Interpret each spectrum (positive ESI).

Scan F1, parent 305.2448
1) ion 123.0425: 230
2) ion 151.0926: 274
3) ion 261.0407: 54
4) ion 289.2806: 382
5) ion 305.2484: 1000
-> Best ion formula, uncertain: C20H33O2+. A better scan would help confirm this. RT 471 s.

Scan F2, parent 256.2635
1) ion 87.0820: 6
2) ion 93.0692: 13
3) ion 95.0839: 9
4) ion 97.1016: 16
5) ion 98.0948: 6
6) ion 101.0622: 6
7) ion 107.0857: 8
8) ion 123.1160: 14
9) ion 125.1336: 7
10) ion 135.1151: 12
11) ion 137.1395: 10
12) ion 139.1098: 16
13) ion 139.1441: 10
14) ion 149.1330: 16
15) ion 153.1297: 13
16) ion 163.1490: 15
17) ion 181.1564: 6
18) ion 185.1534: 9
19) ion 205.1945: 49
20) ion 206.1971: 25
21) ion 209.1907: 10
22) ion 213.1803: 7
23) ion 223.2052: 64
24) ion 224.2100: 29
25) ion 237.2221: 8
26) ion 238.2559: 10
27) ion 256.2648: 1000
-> Best ion formula, uncertain: C16H34NO+. A better scan would help confirm this. RT 475 s.

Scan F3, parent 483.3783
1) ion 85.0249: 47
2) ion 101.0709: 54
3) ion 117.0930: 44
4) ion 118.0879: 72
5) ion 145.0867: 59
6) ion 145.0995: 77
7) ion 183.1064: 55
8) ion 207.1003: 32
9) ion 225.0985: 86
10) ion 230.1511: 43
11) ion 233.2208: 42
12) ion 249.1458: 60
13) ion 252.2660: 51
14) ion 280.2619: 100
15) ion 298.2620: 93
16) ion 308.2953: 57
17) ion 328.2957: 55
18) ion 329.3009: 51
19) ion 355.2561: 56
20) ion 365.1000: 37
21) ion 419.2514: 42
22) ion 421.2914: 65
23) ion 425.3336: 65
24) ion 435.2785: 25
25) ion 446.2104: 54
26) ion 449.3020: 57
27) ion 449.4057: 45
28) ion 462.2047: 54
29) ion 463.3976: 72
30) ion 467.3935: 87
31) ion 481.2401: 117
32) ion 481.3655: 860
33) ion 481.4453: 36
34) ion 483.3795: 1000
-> Best ion formula, uncertain: C30H52NaO3+. A better scan would help confirm this. RT 476 s.

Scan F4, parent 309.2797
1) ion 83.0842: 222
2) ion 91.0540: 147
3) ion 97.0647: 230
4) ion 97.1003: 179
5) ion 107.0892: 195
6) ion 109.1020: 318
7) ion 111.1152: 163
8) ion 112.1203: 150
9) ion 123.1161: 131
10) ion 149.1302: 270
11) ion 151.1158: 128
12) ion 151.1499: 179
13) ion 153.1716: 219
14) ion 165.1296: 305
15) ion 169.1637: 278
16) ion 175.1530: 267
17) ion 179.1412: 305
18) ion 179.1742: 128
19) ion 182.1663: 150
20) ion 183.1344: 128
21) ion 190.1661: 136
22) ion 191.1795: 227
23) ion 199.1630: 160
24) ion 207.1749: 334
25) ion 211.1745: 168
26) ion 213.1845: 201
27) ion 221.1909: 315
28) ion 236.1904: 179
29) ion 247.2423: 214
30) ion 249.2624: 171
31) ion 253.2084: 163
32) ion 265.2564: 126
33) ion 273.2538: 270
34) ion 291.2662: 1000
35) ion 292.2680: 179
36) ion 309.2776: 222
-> Composition C20H37O2+; not identified further. Much of the strong signal is not assigned to this ion. RT 477 s.

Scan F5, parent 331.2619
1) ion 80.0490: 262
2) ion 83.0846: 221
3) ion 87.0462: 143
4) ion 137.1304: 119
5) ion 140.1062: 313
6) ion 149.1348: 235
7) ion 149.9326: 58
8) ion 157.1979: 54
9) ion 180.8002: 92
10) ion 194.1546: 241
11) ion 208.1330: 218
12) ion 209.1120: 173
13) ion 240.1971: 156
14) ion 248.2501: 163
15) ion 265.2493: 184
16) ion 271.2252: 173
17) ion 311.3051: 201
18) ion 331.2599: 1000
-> Composition C20H36NaO2+; not identified further. This ion alone may not settle the call. RT 477 s.

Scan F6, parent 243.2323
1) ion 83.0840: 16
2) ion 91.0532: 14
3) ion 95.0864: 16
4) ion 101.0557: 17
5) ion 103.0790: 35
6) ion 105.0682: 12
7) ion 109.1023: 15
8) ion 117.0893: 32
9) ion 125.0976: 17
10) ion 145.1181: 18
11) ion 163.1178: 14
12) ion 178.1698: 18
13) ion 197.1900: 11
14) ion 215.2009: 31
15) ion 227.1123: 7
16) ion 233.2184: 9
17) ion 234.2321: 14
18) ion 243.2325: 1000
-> Ion C15H31O2+, likely [M+H]+ of C15H30O2; structure open. RT 478 s.

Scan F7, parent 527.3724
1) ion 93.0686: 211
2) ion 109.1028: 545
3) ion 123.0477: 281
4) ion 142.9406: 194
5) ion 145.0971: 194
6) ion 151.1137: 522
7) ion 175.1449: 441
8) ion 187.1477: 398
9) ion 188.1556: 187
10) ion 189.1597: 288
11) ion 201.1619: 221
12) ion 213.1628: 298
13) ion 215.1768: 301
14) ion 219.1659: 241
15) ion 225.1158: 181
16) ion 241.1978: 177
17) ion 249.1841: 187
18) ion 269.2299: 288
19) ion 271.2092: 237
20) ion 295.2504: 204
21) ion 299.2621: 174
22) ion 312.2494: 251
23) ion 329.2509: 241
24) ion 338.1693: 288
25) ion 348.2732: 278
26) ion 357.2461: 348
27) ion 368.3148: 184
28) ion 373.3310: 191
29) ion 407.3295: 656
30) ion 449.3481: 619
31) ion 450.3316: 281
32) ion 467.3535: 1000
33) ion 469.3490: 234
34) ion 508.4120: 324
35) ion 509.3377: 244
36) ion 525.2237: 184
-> Best ion formula, uncertain: C33H51O5+. A better scan would help confirm this. Much of the strong signal is not assigned to this ion. RT 479 s.

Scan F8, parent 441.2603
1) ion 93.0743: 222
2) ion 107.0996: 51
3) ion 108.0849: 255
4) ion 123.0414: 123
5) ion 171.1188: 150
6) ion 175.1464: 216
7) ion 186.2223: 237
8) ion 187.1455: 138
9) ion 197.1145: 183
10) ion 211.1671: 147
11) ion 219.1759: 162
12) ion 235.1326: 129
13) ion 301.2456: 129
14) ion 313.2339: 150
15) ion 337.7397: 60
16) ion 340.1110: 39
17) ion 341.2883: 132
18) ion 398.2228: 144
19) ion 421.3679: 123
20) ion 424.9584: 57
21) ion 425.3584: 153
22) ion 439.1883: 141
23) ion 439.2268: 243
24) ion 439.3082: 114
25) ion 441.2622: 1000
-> Best ion formula, uncertain: C27H37O5+. A better scan would help confirm this. RT 480 s.

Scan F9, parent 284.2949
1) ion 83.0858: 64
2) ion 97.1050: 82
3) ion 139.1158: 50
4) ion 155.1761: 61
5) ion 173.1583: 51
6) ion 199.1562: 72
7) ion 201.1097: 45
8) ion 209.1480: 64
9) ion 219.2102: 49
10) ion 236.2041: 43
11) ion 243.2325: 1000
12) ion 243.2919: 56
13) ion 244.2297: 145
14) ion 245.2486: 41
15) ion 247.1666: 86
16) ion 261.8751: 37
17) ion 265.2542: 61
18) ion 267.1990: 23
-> Composition C18H38NO+; not identified further. A better scan would help confirm this. Much of the strong signal is not assigned to this ion. RT 480 s.

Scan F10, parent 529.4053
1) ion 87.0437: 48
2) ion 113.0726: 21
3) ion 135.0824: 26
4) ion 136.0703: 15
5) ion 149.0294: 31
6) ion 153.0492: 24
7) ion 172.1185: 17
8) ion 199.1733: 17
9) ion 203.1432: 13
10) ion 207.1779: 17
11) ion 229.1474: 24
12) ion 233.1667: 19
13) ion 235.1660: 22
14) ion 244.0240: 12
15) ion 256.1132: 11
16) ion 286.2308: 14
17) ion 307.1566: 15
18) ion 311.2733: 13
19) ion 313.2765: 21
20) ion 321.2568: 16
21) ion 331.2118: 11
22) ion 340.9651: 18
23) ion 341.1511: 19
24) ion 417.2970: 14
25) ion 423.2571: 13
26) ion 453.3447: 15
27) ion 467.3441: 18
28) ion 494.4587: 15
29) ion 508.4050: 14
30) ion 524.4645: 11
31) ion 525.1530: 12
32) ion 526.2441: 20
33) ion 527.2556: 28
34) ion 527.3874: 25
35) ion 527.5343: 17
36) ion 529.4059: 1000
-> Composition C28H58NaO7+; not identified further. This ion alone may not settle the call. RT 481 s.

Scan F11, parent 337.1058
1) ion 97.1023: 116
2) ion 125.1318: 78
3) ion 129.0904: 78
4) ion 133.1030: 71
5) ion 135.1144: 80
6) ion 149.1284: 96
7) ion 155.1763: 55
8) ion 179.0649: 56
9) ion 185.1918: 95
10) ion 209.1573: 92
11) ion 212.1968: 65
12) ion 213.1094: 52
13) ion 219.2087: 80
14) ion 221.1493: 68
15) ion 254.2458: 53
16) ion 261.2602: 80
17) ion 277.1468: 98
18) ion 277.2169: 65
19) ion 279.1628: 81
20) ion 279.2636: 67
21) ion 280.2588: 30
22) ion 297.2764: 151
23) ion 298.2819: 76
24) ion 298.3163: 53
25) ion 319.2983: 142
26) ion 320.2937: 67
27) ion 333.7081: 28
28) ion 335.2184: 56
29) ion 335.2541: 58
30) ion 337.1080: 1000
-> By mass alone: 125.1318 C9H17+, 97.1023 C7H13+. RT 481 s.

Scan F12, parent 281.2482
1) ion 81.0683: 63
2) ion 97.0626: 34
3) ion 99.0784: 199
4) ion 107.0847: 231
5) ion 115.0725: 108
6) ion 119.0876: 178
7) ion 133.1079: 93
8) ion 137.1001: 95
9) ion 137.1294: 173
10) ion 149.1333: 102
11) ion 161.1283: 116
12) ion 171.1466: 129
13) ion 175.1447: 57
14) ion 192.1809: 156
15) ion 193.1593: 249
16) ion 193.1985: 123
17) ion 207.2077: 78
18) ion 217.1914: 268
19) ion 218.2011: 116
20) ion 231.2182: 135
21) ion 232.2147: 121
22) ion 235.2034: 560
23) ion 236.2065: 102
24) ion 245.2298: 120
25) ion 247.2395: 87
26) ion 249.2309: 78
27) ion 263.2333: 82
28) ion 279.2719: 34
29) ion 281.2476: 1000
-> Tentatively the lipid FA 16:2 ethyl ester (C18H32O2, [M+H]+). RT 482 s.

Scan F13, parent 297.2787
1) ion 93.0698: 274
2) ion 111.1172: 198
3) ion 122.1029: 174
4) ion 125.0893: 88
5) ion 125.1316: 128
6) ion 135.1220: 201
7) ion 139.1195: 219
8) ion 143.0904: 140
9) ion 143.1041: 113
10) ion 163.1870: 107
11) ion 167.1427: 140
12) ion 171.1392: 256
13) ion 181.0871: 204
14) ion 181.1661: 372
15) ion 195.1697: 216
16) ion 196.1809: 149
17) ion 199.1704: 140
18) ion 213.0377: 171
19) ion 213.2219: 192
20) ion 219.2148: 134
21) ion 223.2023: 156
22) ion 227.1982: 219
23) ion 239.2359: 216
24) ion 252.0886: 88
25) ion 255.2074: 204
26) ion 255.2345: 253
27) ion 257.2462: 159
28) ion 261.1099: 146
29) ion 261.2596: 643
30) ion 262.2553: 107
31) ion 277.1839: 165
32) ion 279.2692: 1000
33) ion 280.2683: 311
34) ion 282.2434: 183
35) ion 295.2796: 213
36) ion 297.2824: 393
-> Composition C19H37O2+; not identified further. RT 483 s.

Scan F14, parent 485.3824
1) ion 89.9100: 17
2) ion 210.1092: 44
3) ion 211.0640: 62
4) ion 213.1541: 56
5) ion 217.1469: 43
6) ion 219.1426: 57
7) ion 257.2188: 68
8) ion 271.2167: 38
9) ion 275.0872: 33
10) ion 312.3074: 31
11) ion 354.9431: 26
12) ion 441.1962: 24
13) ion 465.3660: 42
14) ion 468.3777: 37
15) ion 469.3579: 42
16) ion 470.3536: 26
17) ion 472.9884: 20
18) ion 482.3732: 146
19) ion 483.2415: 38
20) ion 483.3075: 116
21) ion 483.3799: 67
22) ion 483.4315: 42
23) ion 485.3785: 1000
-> Best ion formula, uncertain: C26H54NaO6+. This ion alone may not settle the call. RT 484 s.

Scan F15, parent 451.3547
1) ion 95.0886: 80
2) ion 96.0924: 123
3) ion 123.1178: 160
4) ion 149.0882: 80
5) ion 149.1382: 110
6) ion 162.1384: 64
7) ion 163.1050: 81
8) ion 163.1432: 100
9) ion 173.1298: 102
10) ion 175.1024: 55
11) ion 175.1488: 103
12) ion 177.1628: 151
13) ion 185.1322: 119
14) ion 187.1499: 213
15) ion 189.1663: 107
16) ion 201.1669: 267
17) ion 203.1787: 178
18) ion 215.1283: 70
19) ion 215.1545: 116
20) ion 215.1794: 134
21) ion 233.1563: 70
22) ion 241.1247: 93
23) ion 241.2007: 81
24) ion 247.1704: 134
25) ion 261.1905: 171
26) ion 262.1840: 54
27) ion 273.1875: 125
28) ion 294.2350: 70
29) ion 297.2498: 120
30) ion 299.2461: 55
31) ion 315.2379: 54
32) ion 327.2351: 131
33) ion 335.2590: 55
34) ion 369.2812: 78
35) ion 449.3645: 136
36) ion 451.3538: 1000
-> Composition C31H47O2+; not identified further. A better scan would help confirm this. RT 485 s.

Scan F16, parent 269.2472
1) ion 93.0691: 39 [C7H9+]
2) ion 95.0865: 56 [C7H11+]
3) ion 97.0644: 108 [C6H9O+]
4) ion 97.1007: 69 [C7H13+]
5) ion 109.1021: 84 [C8H13+]
6) ion 111.0789: 43
7) ion 111.1169: 47 [C8H15+]
8) ion 123.1163: 64 [C9H15+]
9) ion 125.0975: 40
10) ion 127.1145: 40
11) ion 129.0911: 26 [C7H13O2+]
12) ion 131.0876: 31
13) ion 135.1160: 74 [C10H15+]
14) ion 139.1183: 46
15) ion 149.1303: 52
16) ion 153.1319: 67
17) ion 157.1225: 46 [C9H17O2+]
18) ion 163.1508: 81
19) ion 167.1443: 36
20) ion 171.1371: 27 [C10H19O2+ (C7H14 lost)]
21) ion 177.1668: 75
22) ion 181.1668: 31
23) ion 181.1898: 28
24) ion 185.1561: 79
25) ion 195.2137: 33
26) ion 205.1981: 160
27) ion 213.1871: 103
28) ion 219.2119: 346 [C16H27+ (CH6O2 lost)]
29) ion 220.2130: 51
30) ion 223.2068: 224 [C15H27O+ (C2H6O lost)]
31) ion 224.2122: 66
32) ion 227.1965: 33
33) ion 228.2356: 25
34) ion 237.2223: 515 [C16H29O+ (CH4O lost)]
35) ion 238.2230: 153
36) ion 269.2475: 1000 [C17H33O2+ precursor]
-> Tentatively the lipid FA 16:1 methyl ester (C17H32O2, [M+H]+). RT 486 s.

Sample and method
Sample origin: Homo sapiens
Instrument: maXis
Preparation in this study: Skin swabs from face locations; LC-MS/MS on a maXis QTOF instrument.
Run details: time: day 14, 88 hours after use; material: facial skin swab; treatment: Colgate facial cleanser
Dataset: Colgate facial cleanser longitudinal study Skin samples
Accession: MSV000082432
